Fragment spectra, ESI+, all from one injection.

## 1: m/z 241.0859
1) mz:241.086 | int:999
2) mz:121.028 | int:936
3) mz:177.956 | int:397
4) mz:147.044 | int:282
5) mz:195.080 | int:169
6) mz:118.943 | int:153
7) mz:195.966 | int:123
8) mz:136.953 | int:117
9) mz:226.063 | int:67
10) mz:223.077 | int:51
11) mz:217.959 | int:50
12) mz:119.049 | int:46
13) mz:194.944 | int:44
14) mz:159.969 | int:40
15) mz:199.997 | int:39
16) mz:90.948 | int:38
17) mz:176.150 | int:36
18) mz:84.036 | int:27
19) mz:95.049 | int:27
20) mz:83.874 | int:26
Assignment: [M+H]+ of C15H12O3; probably 2-(3-hydroxyphenyl)-2,3-dihydro-4H-chromen-4-one, O=C1CC(c2cccc(O)c2)Oc2ccccc21 or a near isomer. Observed at 6.6 min.
Peak assignments: 241.086 C15H13O3+ (precursor) | 195.080 C14H11O+ | 147.044 C9H7O2+ | 121.028 C7H5O2+ | 119.049 C8H7O+
Structure candidates for C15H12O3 [M+H]+, most likely first: 2-(3-hydroxyphenyl)-2,3-dihydro-4H-chromen-4-one, O=C1CC(c2cccc(O)c2)Oc2ccccc21, p=11% | 4'-Hydroxyflavanone, O=C1CC(c2ccc(O)cc2)Oc2ccccc21, p=11% | 2'-Hydroxyflavanone, O=C1CC(c2ccccc2O)Oc2ccccc21, p=7% | 2',4-Dihydroxychalcone, O=C(C=Cc1ccc(O)cc1)c1ccccc1O, p=5% | 1,3-bis(4-hydroxyphenyl)prop-2-en-1-one, O=C(C=Cc1ccc(O)cc1)c1ccc(O)cc1, p=4% | other, p=62%

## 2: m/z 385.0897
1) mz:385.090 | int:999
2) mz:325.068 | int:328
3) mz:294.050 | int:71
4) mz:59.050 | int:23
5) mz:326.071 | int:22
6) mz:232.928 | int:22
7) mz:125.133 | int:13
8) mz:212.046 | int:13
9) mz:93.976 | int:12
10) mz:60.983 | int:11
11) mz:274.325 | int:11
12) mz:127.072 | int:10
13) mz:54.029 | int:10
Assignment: Likely methyl asterrate, COC(=O)c1cc(O)cc(OC)c1Oc1cc(C)cc(O)c1C(=O)OC (C18H18O8, [M+Na]+). Observed at 6.7 min.
Peak assignments: 385.090 C18H18NaO8+ (precursor) | 325.068 C16H14NaO6+ | 294.050 C15H11NaO5+• | 59.050 C3H7O+
Structure candidates for C18H18O8 [M+Na]+, most likely first: methyl asterrate, COC(=O)c1cc(O)cc(OC)c1Oc1cc(C)cc(O)c1C(=O)OC, p=85% | other, p=15%

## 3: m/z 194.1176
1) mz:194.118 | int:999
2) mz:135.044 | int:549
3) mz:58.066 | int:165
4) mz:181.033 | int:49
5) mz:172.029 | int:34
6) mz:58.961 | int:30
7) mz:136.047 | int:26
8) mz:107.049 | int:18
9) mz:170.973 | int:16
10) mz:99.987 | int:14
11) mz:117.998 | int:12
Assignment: [M]+ of C11H16NO2; best candidate, uncertain: (4-carboxyphenyl)methyl-trimethylazanium, C[N+](C)(C)Cc1ccc(C(=O)O)cc1. Observed at 6.7 min.
Peak assignments: 194.118 C11H16NO2+ (precursor) | 135.044 C8H7O2+ | 58.066 C3H8N+
Structure candidates for C11H16NO2 [M]+, most likely first: (4-carboxyphenyl)methyl-trimethylazanium, C[N+](C)(C)Cc1ccc(C(=O)O)cc1, p=56% | (3-carboxyphenyl)methyl-trimethylazanium, C[N+](C)(C)Cc1cccc(C(=O)O)c1, p=6% | other, p=38%

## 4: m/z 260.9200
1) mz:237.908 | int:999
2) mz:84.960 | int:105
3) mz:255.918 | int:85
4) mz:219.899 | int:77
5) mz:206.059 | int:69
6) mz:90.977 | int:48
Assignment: Reads as inorganic or metal-containing ion. Observed at 6.7 min.

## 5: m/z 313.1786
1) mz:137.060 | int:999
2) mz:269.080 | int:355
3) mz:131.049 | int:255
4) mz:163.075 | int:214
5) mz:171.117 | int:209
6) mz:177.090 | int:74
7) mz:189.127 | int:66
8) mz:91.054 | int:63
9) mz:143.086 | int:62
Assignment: [M+H-H2O]+ of C20H26O4; best candidate, uncertain: 1-(4-hydroxy-3-methoxyphenyl)-7-phenylheptane-3,5-diol, COc1cc(CCC(O)CC(O)CCc2ccccc2)ccc1O. Observed at 6.7 min.
Peak assignments: 189.127 C13H17O+ | 171.117 C13H15+ | 163.075 C10H11O2+ | 143.086 C11H11+ | 137.060 C8H9O2+ | 131.049 C9H7O+ | 91.054 C7H7+
Structure candidates, most likely first: 1-(4-hydroxy-3-methoxyphenyl)-7-phenylheptane-3,5-diol, COc1cc(CCC(O)CC(O)CCc2ccccc2)ccc1O as [M+H-H2O]+, p=67% | Yakuchinone-A, COc1cc(CCC(=O)CCCCc2ccccc2)ccc1O as [M+H]+, p=10% | 7-(4-hydroxy-3-methoxyphenyl)-1-phenylheptan-3-one, COc1cc(CCCCC(=O)CCc2ccccc2)ccc1O as [M+H]+, p=4% | other, p=19%

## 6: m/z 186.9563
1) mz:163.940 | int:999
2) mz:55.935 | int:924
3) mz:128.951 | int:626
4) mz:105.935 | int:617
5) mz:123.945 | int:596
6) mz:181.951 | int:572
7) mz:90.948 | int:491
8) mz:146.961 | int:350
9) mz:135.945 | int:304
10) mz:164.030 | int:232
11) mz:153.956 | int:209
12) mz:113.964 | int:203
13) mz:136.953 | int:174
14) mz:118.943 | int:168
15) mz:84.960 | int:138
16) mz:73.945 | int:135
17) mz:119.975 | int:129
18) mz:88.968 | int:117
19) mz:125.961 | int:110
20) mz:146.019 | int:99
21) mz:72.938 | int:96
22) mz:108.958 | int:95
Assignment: Reads as inorganic or metal-containing ion. Observed at 6.7 min.

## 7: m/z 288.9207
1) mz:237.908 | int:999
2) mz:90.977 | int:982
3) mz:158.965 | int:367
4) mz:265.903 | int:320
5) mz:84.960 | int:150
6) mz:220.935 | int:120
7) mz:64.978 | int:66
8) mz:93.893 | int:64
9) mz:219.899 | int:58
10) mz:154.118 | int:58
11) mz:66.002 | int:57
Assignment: Reads as inorganic or metal-containing ion. Observed at 6.7 min.

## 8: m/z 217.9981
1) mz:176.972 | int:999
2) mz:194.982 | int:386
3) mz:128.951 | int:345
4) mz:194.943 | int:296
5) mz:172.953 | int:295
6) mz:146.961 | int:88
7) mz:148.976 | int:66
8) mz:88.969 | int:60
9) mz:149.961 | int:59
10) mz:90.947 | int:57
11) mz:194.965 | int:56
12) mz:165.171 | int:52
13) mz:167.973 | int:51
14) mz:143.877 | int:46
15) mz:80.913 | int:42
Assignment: Reads as inorganic or metal-containing ion. Observed at 6.8 min.

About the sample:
Acquired on: Q-Exactive plus
Sample: run type: standard; method: MS1 resolution 17K, TOP8; dose: concentration level 3; material: NIH standard mixture
Data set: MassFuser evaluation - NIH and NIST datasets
